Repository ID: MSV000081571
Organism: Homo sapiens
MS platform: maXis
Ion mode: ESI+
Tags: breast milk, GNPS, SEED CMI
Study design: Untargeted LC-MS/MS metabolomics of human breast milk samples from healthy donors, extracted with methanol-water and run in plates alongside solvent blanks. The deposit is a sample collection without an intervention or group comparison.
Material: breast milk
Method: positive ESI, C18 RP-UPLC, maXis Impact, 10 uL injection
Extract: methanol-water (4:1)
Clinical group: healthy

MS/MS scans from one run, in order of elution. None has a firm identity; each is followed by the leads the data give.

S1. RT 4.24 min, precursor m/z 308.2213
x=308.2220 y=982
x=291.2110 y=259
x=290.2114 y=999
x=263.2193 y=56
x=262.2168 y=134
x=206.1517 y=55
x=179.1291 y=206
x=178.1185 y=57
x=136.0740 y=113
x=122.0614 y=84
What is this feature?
Precursor loses H2O to 290.2114, CH2O2 to 262.2168. Formula candidates: C18H30NO3+ 0.85. The first would be C18H29NO3 as [M+H]+. Under C18H30NO3+: peaks explained: 290.2114 C18H28NO2+, 262.2168 C17H28NO+.

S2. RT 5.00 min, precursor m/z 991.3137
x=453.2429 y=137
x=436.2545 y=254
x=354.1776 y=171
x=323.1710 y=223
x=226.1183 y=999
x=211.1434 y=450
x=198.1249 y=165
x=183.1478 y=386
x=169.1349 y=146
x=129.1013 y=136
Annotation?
Unknown.

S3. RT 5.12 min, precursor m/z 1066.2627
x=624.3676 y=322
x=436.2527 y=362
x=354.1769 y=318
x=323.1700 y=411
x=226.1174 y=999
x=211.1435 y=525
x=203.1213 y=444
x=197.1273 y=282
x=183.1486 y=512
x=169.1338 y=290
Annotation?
Fragments with one fitting formula: 169.1338 C9H17N2O+.

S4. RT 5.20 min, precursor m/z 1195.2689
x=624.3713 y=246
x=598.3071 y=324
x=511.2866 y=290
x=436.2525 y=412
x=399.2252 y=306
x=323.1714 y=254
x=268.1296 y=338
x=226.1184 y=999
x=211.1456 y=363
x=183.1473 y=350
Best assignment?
Not annotated.

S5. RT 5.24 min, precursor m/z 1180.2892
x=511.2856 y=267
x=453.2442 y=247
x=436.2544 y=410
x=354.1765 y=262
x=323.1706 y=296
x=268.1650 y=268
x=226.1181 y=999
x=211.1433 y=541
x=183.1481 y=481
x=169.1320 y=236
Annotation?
No annotation.

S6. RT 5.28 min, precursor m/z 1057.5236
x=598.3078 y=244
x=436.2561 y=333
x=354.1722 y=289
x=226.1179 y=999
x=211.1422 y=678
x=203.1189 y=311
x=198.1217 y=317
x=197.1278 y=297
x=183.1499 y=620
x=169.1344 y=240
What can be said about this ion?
No confident match or formula.

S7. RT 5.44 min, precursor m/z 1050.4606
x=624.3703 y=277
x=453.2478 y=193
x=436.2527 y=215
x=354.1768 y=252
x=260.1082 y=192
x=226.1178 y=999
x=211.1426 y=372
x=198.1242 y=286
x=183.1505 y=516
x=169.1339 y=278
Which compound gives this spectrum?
Fragments with one fitting formula: 169.1339 C9H17N2O+.

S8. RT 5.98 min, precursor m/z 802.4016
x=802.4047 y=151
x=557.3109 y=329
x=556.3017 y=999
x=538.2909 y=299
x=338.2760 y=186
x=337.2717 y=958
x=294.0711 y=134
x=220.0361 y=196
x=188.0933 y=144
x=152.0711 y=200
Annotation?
Fragments with one fitting formula: 152.0711 C8H10NO2+.

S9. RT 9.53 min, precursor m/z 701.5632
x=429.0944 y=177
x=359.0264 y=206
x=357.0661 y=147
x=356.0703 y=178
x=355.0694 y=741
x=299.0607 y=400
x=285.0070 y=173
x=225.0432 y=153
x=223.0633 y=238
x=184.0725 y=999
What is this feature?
C39H78N2O6P+; most likely C39H77N2O6P as [M+H]+. No structure assigned.
